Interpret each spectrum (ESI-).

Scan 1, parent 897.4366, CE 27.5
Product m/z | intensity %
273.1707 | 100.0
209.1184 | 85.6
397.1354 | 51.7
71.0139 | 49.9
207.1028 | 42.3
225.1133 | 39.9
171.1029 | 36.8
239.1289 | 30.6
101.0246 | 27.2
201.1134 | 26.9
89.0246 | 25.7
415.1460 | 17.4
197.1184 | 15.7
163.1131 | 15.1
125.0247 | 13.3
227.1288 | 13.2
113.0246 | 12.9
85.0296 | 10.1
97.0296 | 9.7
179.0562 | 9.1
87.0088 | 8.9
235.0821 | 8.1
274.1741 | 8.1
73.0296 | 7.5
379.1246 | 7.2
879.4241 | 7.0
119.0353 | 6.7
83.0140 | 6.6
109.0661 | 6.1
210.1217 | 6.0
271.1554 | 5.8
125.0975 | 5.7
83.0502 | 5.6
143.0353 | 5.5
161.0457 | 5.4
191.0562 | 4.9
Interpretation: Low-mass fragments fit 171.1029 C9H15O3-, 163.1131 C11H15O-, 143.0353 C6H7O4-, 125.0975 C8H13O-, 125.0247 C6H5O3-, 119.0353 C4H7O4-, 113.0246 C5H5O3-, 109.0661 C7H9O-, 101.0246 C4H5O3-, 97.0296 C5H5O2-, 89.0246 C3H5O3-, 87.0088 C3H3O3-, 85.0296 C4H5O2-, 83.0502 C5H7O-, 83.0140 C4H3O2-, 73.0296 C3H5O2-, 71.0139 C3H3O2-.

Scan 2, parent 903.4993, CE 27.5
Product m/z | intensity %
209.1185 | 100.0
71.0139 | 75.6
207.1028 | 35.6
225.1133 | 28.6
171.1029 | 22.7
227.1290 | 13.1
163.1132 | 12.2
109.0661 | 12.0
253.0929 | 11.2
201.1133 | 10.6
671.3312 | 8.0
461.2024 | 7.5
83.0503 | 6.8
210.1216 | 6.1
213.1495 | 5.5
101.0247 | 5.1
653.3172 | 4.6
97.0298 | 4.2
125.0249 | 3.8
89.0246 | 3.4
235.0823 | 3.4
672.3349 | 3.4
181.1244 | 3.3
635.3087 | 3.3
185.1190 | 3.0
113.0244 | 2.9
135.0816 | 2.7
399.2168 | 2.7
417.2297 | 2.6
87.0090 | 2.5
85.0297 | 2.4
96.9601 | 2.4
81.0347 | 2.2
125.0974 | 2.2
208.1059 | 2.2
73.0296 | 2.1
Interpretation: Low-mass fragments fit 171.1029 C9H15O3-, 163.1132 C11H15O-, 109.0661 C7H9O-, 101.0247 C4H5O3-, 83.0503 C5H7O-, 71.0139 C3H3O2-.

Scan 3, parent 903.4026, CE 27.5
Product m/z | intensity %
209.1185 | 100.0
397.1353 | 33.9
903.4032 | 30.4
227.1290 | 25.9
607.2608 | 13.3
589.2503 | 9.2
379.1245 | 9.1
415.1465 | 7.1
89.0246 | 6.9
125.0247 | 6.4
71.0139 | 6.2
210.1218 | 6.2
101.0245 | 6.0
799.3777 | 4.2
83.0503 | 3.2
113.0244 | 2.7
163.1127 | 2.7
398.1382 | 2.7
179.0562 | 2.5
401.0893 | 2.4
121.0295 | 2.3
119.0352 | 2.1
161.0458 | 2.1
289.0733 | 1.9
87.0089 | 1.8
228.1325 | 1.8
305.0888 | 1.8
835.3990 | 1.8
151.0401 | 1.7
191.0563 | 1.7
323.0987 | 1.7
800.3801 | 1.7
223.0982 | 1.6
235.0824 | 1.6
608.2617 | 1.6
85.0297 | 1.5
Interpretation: Low-mass fragments fit 125.0247 C6H5O3-, 101.0245 C4H5O3-, 89.0246 C3H5O3-, 71.0139 C3H3O2-.

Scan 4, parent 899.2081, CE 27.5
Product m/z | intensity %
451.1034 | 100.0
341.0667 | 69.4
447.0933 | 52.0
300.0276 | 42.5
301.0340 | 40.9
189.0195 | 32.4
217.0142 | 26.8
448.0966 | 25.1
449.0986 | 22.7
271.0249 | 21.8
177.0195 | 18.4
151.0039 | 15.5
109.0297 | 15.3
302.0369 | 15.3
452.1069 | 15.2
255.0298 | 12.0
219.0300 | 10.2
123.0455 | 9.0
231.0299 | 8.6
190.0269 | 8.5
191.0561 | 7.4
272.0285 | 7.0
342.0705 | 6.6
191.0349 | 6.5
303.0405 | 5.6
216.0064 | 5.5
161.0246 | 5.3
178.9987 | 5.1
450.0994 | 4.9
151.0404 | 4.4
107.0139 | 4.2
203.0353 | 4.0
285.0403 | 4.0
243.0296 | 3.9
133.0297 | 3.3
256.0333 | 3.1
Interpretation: Low-mass fragments fit 123.0455 C7H7O2-, 109.0297 C6H5O2-.

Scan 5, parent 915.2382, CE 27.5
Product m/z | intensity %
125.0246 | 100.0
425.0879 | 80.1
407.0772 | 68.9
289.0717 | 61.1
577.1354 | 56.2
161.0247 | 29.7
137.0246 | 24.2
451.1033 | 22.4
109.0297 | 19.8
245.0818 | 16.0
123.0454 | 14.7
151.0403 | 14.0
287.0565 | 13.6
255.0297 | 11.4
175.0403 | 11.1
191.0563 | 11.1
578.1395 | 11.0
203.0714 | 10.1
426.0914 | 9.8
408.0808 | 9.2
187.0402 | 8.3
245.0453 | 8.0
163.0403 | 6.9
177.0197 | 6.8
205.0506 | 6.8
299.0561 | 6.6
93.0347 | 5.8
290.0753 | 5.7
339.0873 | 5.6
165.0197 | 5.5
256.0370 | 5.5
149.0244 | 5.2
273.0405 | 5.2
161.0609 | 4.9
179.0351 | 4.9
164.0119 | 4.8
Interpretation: Likely formula C46H44O20 ([M-H]-, ion C46H43O20-).
Peaks:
93.0347 = C6H5O-
109.0297 = C6H5O2-
123.0454 = C7H7O2-
125.0246 = C6H5O3-
137.0246 = C7H5O3-
149.0244 = C8H5O3-
151.0403 = C8H7O3-
161.0247 = C9H5O3-
161.0609 = C10H9O2-
163.0403 = C9H7O3-
165.0197 = C8H5O4-
175.0403 = C10H7O3-
177.0197 = C9H5O4-
179.0351 = C9H7O4-
187.0402 = C11H7O3-
191.0563 = C7H11O6-
203.0714 = C12H11O3-
205.0506 = C11H9O4-
245.0453 = C13H9O5-
245.0818 = C14H13O4-
273.0405 = C14H9O6-
287.0565 = C15H11O6-
289.0717 = C15H13O6-
299.0561 = C16H11O6-
339.0873 = C19H15O6-
407.0772 = C22H15O8-
425.0879 = C22H17O9-
451.1033 = C24H19O9-
577.1354 = C30H25O12-

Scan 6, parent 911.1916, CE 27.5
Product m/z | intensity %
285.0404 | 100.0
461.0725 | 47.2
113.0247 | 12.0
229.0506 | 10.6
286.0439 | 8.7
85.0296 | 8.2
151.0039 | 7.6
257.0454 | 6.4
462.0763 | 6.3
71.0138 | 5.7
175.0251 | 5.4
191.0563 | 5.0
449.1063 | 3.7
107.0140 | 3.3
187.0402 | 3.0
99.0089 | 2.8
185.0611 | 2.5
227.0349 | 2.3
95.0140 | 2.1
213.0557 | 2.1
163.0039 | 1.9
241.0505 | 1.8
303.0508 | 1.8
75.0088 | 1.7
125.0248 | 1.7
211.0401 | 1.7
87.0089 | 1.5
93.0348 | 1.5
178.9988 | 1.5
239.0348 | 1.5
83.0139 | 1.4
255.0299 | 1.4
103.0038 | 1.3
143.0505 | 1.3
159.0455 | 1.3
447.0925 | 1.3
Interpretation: Best ion formula, uncertain: C39H43O23S-.
Peaks:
71.0138 = C3H3O2-
85.0296 = C4H5O2-
113.0247 = C5H5O3-
175.0251 = C6H7O6-
191.0563 = C7H11O6-
229.0506 = C13H9O4-
257.0454 = C14H9O5-
285.0404 = C15H9O6-

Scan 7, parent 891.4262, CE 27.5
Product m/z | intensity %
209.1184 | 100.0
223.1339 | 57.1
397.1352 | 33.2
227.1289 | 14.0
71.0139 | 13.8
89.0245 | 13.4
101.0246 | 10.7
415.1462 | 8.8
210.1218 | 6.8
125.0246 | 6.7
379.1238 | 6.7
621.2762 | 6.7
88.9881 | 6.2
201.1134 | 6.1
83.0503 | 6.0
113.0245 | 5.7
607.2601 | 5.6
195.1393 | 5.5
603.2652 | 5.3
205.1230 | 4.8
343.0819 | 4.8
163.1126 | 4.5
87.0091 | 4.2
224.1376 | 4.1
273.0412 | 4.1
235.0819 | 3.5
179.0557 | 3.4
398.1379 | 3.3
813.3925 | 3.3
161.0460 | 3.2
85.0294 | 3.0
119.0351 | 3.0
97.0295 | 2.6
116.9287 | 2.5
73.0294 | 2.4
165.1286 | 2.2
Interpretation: Low-mass fragments fit 125.0246 C6H5O3-, 113.0245 C5H5O3-, 101.0246 C4H5O3-, 89.0245 C3H5O3-, 83.0503 C5H7O-, 71.0139 C3H3O2-.

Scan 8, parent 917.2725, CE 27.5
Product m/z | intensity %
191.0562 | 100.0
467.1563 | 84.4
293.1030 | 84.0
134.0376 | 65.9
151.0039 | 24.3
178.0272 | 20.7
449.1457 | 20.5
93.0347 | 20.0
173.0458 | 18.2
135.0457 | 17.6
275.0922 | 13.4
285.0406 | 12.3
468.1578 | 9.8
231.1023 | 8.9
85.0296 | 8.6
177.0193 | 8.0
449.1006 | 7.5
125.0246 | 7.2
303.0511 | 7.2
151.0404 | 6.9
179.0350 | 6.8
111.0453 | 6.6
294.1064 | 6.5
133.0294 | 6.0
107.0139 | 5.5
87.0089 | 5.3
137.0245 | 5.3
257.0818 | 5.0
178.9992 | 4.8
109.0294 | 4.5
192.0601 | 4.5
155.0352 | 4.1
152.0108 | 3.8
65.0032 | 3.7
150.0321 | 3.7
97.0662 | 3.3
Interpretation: Low-mass fragments fit 173.0458 C7H9O5-, 125.0246 C6H5O3-, 111.0453 C6H7O2-, 93.0347 C6H5O-, 87.0089 C3H3O3-, 85.0296 C4H5O2-.

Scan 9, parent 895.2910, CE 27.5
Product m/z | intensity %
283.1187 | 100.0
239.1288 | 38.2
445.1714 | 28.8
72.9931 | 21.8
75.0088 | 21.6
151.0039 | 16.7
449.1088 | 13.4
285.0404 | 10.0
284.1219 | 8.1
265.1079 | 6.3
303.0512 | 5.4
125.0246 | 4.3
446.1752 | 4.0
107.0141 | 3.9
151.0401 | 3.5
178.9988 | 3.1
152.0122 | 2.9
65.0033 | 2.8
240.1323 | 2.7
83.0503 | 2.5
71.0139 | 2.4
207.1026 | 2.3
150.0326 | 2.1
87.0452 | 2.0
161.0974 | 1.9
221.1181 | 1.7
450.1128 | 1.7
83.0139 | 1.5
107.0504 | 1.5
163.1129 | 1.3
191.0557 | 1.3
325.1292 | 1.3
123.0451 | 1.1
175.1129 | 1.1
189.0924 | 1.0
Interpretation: Low-mass fragments fit 75.0088 C2H3O3-, 72.9931 C2HO3-.

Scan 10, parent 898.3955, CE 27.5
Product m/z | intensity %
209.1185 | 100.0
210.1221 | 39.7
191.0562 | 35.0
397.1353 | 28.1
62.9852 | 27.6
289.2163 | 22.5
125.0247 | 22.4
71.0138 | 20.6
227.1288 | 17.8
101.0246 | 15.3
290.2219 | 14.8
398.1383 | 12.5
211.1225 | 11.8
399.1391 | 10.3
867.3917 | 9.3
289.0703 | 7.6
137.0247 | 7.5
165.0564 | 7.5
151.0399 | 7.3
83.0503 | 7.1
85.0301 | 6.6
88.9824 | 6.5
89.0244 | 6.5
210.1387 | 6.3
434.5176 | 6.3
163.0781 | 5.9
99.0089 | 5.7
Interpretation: Low-mass fragments fit 125.0247 C6H5O3-, 101.0246 C4H5O3-, 99.0089 C4H3O3-, 89.0244 C3H5O3-, 85.0301 C4H5O2-, 83.0503 C5H7O-, 71.0138 C3H3O2-.

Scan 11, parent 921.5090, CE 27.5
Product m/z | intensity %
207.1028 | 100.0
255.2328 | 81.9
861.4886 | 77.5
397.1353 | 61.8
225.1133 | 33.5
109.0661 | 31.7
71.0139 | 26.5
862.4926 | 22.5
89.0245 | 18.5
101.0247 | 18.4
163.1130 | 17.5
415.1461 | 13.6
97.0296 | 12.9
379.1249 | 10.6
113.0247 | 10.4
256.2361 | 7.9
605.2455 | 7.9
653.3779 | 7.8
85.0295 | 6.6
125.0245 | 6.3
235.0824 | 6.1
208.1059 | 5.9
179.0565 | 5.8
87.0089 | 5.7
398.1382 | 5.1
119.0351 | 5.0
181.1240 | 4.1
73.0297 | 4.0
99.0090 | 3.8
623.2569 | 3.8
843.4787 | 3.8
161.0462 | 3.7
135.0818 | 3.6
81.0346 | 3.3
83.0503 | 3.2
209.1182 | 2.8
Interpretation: Best ion formula, uncertain: C45H77O19-.
Peaks:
71.0139 = C3H3O2-
73.0297 = C3H5O2-
85.0295 = C4H5O2-
87.0089 = C3H3O3-
89.0245 = C3H5O3-
97.0296 = C5H5O2-
101.0247 = C4H5O3-
109.0661 = C7H9O-
113.0247 = C5H5O3-
119.0351 = C4H7O4-
125.0245 = C6H5O3-
163.1130 = C11H15O-
179.0565 = C6H11O6-
181.1240 = C11H17O2-
207.1028 = C12H15O3-
225.1133 = C12H17O4-
235.0824 = C9H15O7-
255.2328 = C16H31O2-
379.1249 = C15H23O11-
397.1353 = C15H25O12-
415.1461 = C15H27O13-
605.2455 = C27H41O15-
653.3779 = C31H57O14-
861.4886 = C43H73O17- loss of C2H4O2

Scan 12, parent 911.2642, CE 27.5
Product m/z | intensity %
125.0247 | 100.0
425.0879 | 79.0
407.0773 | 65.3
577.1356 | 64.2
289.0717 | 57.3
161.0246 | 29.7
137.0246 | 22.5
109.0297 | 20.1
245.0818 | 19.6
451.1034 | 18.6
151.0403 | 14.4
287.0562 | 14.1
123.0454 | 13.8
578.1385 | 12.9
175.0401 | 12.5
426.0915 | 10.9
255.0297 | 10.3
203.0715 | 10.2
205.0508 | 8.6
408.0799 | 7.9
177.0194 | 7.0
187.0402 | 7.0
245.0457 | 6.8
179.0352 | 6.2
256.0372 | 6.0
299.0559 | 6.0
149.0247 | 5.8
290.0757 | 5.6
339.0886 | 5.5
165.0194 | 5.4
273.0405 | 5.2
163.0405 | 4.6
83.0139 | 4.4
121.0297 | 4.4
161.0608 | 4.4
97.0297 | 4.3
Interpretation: Low-mass fragments fit 125.0247 C6H5O3-, 123.0454 C7H7O2-, 109.0297 C6H5O2-.

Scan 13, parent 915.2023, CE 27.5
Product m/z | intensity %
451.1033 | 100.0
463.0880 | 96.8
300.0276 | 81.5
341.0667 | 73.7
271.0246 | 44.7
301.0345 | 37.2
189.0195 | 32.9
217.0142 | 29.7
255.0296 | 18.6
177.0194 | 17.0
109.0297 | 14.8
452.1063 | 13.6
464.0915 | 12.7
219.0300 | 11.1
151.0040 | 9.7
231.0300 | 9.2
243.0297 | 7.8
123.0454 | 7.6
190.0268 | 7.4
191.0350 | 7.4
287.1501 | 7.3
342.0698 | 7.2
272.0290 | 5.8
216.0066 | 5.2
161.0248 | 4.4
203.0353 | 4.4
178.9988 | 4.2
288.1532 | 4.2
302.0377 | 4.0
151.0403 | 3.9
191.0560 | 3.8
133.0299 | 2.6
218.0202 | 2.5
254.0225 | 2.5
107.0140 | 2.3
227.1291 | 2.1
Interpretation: Low-mass fragments fit 123.0454 C7H7O2-, 109.0297 C6H5O2-.

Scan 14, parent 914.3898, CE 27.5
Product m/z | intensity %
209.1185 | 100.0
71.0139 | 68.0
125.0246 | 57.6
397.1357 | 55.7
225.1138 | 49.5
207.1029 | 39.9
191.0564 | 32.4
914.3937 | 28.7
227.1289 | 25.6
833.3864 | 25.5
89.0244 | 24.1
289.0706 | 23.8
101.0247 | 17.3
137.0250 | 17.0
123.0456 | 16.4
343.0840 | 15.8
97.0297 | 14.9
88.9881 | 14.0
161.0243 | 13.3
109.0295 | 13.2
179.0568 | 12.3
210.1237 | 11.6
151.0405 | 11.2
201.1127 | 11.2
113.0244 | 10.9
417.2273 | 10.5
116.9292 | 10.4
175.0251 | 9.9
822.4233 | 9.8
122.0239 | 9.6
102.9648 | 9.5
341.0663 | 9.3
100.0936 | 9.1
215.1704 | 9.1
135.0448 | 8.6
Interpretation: Low-mass fragments fit 125.0246 C6H5O3-, 123.0456 C7H7O2-, 113.0244 C5H5O3-, 109.0295 C6H5O2-, 101.0247 C4H5O3-, 97.0297 C5H5O2-, 89.0244 C3H5O3-, 71.0139 C3H3O2-.

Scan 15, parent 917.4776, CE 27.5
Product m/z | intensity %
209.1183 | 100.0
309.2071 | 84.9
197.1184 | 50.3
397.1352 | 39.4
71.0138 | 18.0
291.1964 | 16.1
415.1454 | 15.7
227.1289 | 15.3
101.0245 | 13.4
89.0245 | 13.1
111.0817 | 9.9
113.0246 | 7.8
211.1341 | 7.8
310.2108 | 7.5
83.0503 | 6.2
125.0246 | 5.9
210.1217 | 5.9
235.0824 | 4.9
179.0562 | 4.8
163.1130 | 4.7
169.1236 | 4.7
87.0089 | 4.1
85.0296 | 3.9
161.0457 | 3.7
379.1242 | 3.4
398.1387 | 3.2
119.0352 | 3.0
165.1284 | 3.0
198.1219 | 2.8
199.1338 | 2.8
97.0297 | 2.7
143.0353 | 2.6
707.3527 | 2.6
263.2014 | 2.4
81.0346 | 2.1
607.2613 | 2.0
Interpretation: Low-mass fragments fit 125.0246 C6H5O3-, 113.0246 C5H5O3-, 111.0817 C7H11O-, 101.0245 C4H5O3-, 89.0245 C3H5O3-, 83.0503 C5H7O-, 71.0138 C3H3O2-.

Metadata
Source given for the study: Hypericum longistylum
MS platform: Q Exactive
Dataset: Reference metabolome of Hypericum longistylum, several tissues, redundant spectra removed
